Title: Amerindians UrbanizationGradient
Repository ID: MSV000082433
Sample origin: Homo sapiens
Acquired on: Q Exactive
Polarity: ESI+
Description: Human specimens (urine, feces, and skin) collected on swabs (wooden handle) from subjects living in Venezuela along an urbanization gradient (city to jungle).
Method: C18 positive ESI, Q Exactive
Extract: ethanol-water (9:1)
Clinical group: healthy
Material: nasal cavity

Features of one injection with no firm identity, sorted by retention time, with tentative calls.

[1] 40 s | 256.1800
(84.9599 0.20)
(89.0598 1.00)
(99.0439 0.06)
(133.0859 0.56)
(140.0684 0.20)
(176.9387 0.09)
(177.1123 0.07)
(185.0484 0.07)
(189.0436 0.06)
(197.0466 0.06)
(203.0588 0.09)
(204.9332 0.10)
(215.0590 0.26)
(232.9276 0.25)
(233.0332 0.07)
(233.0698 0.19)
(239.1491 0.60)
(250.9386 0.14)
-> Formula: undetermined. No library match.

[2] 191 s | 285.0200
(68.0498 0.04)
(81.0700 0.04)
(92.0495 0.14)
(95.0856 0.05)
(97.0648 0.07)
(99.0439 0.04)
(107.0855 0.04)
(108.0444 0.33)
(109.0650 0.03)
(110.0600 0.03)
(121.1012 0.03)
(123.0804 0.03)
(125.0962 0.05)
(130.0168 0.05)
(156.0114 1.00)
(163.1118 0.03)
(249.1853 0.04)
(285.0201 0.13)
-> [M+H]+ of C10H9ClN4O2S, probably Sulfachloropyridazine, Nc1ccc(S(=O)(=O)Nc2ccc(Cl)nn2)cc1. Likely class: Benzene and substituted derivatives.
Assigned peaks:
92.0495 C6H6N+ from *c1ccc(N)cc1
97.0648 C6H9O+ loss of C4HClN4OS
99.0439 C5H7O2+ loss of C5H3ClN4S
108.0444 C6H6NO+ loss of C4H4ClN3OS
130.0168 C4H5ClN3+ from *Nc1ccc(Cl)nn1
156.0114 C6H6NO2S+ from *S(=O)(=O)c1ccc(N)cc1
285.0201 C10H10ClN4O2S+ (precursor)
Structure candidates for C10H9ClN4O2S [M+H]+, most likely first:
Sulfachloropyridazine, Nc1ccc(S(=O)(=O)Nc2ccc(Cl)nn2)cc1, p=0.86
Sulfaclozine, Nc1ccc(S(=O)(=O)Nc2cncc(Cl)n2)cc1, p=0.04
other, p=0.10

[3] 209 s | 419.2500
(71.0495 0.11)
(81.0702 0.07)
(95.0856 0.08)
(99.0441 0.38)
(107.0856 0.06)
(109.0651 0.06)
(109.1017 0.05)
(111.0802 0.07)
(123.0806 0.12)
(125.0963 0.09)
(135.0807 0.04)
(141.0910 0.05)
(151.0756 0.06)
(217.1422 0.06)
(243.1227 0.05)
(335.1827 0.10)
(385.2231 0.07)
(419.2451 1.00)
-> Fragments with one fitting formula: 109.1017 C8H13+, 109.0651 C7H9O+, 107.0856 C8H11+, 95.0856 C7H11+, 81.0702 C6H9+, 71.0495 C4H7O+. Formula: undetermined. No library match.

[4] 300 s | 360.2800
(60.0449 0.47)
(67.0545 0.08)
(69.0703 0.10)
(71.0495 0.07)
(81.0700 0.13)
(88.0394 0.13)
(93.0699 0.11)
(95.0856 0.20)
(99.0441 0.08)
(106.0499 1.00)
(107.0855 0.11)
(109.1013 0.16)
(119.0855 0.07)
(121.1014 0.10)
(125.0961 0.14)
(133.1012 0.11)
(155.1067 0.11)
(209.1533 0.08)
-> Fragments with one fitting formula: 119.0855 C9H11+, 109.1013 C8H13+, 107.0855 C8H11+, 106.0499 C3H8NO3+, 95.0856 C7H11+, 93.0699 C7H9+, 88.0394 C3H6NO2+, 81.0700 C6H9+, 71.0495 C4H7O+, 69.0703 C5H9+, 67.0545 C5H7+, 60.0449 C2H6NO+. Formula: undetermined. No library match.

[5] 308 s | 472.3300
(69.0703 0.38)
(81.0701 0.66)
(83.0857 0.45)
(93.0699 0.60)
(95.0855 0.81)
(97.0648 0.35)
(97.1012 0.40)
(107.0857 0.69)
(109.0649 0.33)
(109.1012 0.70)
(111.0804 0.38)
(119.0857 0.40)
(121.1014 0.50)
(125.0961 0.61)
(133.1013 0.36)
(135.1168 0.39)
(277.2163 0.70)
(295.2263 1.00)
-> Fragments with one fitting formula: 135.1168 C10H15+, 119.0857 C9H11+, 109.1012 C8H13+, 107.0857 C8H11+, 97.1012 C7H13+, 95.0855 C7H11+, 93.0699 C7H9+, 83.0857 C6H11+, 81.0701 C6H9+, 69.0703 C5H9+. Formula: undetermined. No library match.

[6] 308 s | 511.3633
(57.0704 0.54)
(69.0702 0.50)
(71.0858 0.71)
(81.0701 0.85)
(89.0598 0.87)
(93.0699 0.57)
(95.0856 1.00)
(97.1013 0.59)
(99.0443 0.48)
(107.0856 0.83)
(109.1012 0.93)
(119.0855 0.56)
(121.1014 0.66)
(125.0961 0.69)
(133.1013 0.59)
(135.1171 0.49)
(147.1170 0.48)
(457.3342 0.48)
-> Best ion formula, uncertain: C29H51O7+. Another ion of the same compound would help confirm this.
Assigned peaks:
57.0704 C4H9+
69.0702 C5H9+
71.0858 C5H11+
81.0701 C6H9+
93.0699 C7H9+
95.0856 C7H11+
97.1013 C7H13+
99.0443 C5H7O2+
107.0856 C8H11+
109.1012 C8H13+
119.0855 C9H11+
135.1171 C10H15+
147.1170 C11H15+
457.3342 C29H45O4+ loss of 3 H2O

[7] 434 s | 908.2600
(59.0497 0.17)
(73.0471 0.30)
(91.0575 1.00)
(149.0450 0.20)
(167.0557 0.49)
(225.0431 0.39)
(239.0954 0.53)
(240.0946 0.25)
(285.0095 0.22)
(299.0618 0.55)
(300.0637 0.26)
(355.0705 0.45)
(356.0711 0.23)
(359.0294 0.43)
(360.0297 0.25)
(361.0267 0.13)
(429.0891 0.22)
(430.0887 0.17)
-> Likely siloxane background ion.

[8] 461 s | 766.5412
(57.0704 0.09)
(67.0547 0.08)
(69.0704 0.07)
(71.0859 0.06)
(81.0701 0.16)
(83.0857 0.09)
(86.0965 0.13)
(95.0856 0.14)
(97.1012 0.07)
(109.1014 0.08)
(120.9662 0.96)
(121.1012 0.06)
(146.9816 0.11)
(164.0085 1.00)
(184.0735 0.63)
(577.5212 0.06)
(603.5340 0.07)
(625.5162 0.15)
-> Fragments with one fitting formula: 109.1014 C8H13+, 97.1012 C7H13+, 95.0856 C7H11+, 86.0965 C5H12N+, 83.0857 C6H11+, 81.0701 C6H9+, 71.0859 C5H11+, 69.0704 C5H9+, 67.0547 C5H7+, 57.0704 C4H9+. Formula: undetermined. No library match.

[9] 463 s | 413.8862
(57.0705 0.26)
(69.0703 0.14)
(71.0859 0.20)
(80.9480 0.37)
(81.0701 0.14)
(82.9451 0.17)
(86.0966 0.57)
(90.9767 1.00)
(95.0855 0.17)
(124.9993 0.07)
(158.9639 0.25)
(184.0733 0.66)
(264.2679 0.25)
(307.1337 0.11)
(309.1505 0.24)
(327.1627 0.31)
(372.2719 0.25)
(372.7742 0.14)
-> Fragments with one fitting formula: 95.0855 C7H11+, 86.0966 C5H12N+, 81.0701 C6H9+, 71.0859 C5H11+, 69.0703 C5H9+, 57.0705 C4H9+. Formula: undetermined. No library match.
